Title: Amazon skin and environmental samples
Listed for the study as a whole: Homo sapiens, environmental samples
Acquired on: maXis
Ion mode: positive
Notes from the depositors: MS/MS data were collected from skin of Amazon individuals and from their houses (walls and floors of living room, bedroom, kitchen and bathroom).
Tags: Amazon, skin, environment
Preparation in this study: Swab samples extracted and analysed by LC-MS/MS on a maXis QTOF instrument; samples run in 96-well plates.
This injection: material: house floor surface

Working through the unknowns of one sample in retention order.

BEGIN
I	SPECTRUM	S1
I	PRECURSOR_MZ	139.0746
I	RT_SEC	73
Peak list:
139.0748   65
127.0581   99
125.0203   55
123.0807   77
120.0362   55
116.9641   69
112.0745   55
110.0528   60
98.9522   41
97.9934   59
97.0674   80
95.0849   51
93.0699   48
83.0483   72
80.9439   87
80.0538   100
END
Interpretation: Ion formula probably C8H11O2+. A better scan would help confirm this. Much of the strong signal is not assigned to this ion.

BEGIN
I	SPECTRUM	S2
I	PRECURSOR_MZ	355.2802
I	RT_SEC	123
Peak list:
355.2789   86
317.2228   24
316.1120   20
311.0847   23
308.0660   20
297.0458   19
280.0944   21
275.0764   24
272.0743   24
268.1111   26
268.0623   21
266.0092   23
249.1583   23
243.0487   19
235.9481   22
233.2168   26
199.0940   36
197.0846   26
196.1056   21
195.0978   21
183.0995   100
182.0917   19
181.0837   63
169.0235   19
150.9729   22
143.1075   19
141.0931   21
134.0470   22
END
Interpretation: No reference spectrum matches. No confident formula. Fragments with one fitting formula: 143.1075 C8H15O2+.

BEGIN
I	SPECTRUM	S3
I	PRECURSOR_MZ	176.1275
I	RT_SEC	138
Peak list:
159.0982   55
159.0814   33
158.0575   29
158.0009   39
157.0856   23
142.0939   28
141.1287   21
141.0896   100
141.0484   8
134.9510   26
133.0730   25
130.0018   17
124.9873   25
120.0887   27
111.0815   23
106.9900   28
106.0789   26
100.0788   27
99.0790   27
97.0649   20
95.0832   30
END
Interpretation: Ion formula probably C8H18NO3+.

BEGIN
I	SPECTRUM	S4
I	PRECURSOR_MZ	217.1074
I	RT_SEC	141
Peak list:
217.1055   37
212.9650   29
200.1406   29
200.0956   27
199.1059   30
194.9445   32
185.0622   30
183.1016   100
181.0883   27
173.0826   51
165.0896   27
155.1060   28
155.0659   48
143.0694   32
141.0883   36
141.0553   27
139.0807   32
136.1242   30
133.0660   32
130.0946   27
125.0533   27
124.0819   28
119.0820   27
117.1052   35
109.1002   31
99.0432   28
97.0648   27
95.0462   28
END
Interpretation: Ion formula probably C10H17O5+. Much of the strong signal is not assigned to this ion.

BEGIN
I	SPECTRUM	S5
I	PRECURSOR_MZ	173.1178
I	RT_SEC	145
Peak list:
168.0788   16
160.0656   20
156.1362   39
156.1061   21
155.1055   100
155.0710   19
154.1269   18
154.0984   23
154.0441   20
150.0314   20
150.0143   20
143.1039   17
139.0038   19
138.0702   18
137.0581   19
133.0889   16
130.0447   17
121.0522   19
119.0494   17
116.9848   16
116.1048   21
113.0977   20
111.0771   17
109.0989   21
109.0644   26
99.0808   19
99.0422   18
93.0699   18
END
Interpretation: C9H17O3+; most likely C9H16O3 as [M+H]+. No structure assigned. Much of the strong signal is not assigned to this ion.

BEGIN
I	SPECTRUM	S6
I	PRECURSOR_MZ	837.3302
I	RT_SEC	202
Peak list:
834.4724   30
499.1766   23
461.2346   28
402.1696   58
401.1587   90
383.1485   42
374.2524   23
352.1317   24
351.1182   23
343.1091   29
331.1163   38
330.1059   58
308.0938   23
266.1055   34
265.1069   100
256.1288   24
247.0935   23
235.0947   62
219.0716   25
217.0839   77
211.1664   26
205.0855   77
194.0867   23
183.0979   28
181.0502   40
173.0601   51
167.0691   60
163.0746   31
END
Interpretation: Ion formula probably C44H53O16+. Another ion of the same compound would help confirm this.

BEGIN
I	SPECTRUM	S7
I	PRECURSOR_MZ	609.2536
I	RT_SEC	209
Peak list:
411.1846   18 = C17H31O11+ (loss of C13H10O2)
375.1549   14
353.1087   15 = C13H21O11+
351.1538   19
349.1568   14
339.1544   32
335.1804   16
326.1581   13
325.1949   25 = C25H25+
321.1421   16
315.1587   16 = C19H23O4+
309.1674   13
307.1531   18 = C17H23O5+
299.1477   13 = C15H23O6+
298.1516   21
297.1481   100 = C19H21O3+
293.1422   12
279.1359   31
261.0938   13
251.1047   18
249.0860   12
238.0986   20 = C16H14O2+•
223.0746   21 = C15H11O2+
213.1187   13
181.0491   20 = C9H9O4+
159.1213   14
145.0472   13
85.0306   15
END
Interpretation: C30H41O13+; most likely C30H40O13 as [M+H]+. No structure assigned. A better scan would help confirm this.

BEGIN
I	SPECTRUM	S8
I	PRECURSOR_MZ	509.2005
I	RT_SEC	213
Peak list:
507.2561   5
491.3085   3
407.1633   3
345.1158   4
344.1078   4
343.1008   19 = C15H19O9+ (loss of C10H14O2)
335.2029   3
325.1710   4
325.0943   10
297.1519   3
288.1295   3
279.1119   3
267.1583   8 = C15H23O4+
257.1407   4
255.1211   4
200.0616   3
199.0623   10
184.0525   3
183.0530   4
182.0518   12
181.0498   100 = C9H9O4+
179.0728   2
165.0863   3
147.0950   2
147.0439   2
141.0923   4
140.0474   4
109.0685   3
END
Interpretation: Ion formula probably C25H33O11+. A better scan would help confirm this.

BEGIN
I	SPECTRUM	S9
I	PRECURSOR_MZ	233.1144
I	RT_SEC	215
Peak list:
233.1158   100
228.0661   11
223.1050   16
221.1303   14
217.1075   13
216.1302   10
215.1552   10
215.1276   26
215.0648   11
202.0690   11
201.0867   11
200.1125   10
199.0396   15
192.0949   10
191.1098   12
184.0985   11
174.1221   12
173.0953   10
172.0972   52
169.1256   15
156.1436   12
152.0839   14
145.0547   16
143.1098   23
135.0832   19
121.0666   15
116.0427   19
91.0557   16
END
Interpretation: Ion formula probably C12H18NaO3+. Another ion of the same compound would help confirm this. Much of the strong signal is not assigned to this ion.

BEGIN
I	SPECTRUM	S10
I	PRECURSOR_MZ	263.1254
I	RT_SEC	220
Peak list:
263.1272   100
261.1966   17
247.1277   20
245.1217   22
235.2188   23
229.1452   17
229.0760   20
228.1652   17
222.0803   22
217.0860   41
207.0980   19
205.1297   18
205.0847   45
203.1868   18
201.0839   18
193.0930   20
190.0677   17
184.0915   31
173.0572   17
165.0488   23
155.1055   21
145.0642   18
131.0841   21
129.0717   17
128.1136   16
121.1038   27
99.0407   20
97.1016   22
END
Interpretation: Ion formula probably C13H20NaO4+. Another ion of the same compound would help confirm this.

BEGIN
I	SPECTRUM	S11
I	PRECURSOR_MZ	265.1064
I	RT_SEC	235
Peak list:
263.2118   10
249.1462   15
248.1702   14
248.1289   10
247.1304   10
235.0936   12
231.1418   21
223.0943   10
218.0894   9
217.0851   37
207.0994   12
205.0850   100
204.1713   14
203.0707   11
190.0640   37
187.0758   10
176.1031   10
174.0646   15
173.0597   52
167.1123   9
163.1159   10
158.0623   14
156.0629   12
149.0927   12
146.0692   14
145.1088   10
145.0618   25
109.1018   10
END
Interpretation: Ion formula probably C14H17O5+.

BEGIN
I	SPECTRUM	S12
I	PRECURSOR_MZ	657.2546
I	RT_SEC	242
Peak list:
655.3405   6
483.2097   4
453.2520   4
391.2054   4
389.1844   5
385.1295   5 = C21H21O7+
369.1974   6
351.2123   10 = C27H27+
349.2074   6
347.2484   5
343.1039   22 = C15H19O9+
328.8791   4
325.0872   4 = C22H13O3+
241.0724   5
230.1005   4
207.1366   4 = C13H19O2+
199.0596   7 = C9H11O5+
185.0711   4
184.0719   17 = C9H12O4+•
182.0546   12
181.0491   100 = C9H9O4+
165.0916   6 = C10H13O2+
159.0815   5 = C11H11O+
151.0818   4
136.0920   4
123.0420   4
107.0854   5 = C8H11+
107.0509   6
END
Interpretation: Ion formula probably C34H41O13+. A better scan would help confirm this.

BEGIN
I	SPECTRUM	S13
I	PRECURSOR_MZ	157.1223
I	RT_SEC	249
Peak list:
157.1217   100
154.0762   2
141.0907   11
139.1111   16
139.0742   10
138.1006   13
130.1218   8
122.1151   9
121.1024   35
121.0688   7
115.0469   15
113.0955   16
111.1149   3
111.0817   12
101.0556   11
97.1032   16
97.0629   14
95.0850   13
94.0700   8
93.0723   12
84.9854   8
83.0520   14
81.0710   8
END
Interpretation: C9H17O2+; most likely C9H16O2 as [M+H]+. No structure assigned.

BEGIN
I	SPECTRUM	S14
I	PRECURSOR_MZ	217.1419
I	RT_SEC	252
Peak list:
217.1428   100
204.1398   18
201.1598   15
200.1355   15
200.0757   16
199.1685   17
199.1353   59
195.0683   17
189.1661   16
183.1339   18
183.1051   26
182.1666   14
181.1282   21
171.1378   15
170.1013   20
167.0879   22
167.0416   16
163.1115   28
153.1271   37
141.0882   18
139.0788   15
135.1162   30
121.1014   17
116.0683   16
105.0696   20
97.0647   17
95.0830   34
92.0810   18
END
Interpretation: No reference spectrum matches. No confident formula.

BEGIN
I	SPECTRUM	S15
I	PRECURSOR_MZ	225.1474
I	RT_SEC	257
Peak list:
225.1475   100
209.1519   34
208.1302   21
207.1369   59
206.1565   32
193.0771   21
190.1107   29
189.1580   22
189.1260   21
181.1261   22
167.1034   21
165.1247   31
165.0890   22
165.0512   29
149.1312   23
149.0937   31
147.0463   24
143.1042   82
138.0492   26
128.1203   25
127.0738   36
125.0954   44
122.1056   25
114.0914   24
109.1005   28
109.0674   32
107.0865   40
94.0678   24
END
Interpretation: Ion formula C13H21O3+; adduct and structure open. A better scan would help confirm this. Much of the strong signal is not assigned to this ion.
